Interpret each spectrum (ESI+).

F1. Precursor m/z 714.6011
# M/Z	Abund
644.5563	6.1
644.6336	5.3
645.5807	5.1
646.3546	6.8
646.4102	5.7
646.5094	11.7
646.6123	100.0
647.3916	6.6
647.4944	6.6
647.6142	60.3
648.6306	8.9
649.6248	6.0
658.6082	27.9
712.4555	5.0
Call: Tentative composition C43H81NNaO5+. Another ion of the same compound would help confirm this. It comes off at 725 s.

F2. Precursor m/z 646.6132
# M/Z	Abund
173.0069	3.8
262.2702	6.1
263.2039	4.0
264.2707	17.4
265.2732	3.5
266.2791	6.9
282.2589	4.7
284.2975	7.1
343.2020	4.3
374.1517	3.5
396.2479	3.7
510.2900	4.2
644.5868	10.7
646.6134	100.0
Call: Tentative composition C42H80NO3+. A better scan would help confirm this. It comes off at 723 s.

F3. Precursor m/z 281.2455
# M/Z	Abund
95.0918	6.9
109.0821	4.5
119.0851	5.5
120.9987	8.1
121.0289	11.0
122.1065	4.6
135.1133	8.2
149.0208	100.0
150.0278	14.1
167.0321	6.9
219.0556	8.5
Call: Tentative composition C18H33O2+. This spectrum alone may not be enough to confirm it. Some main peaks are unassigned, so the spectrum may be mixed. It comes off at 832 s.

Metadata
Source given for the study: animalia
MS platform: maXis
Preparation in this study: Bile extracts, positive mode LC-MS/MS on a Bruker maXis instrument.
Method: positive mode LC-MS/MS, maXis
Material: bile
Study: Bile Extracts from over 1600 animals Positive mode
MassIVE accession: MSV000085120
